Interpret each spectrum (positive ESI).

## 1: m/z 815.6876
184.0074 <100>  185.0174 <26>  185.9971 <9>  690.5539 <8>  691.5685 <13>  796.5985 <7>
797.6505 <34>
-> Tentatively the lipid SM 42:2;O2 (C47H93N2O6P, [M+H]+). What was isolated is the M+2 isotope of that ion. tR 1374 s.

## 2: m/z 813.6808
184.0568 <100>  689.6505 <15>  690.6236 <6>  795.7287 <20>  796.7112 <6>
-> Tentative composition C47H94N2O6P+. This scan alone may not settle the call. Some main peaks are unassigned, so the spectrum may be mixed. tR 1372 s.

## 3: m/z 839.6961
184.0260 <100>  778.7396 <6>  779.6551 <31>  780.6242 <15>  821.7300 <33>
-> Tentative composition C49H96N2O6P+. This scan alone may not settle the call. tR 1396 s.

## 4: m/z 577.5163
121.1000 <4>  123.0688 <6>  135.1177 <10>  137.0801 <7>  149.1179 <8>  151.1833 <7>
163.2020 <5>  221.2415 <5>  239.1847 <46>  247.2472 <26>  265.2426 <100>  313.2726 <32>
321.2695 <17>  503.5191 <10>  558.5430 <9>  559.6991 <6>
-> Tentative composition C37H69O4+. tR 1393 s.

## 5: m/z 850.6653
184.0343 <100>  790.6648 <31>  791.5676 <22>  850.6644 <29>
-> Tentative composition C50H93NO7P+. This scan alone may not settle the call. Some main peaks are unassigned, so the spectrum may be mixed. tR 1379 s.

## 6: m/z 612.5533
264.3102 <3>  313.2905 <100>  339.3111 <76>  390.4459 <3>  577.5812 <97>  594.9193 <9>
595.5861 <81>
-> Composition C37H74NO5+; not identified further. This scan alone may not settle the call. tR 1394 s.

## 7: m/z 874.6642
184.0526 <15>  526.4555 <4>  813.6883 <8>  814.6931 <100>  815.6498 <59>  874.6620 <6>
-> Tentative composition C52H93NO7P+. This scan alone may not settle the call. tR 1371 s.

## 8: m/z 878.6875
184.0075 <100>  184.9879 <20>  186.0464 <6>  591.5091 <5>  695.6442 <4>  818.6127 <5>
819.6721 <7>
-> Tentative composition C52H95NO7P+. What was isolated is the M+2 isotope of that ion. tR 1381 s.

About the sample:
Sample origin: Homo sapiens
Mass spectrometer: LTQ Velos ETD
Material: blood plasma
Method: LC-MS/MS lipidomics positive mode
Clinical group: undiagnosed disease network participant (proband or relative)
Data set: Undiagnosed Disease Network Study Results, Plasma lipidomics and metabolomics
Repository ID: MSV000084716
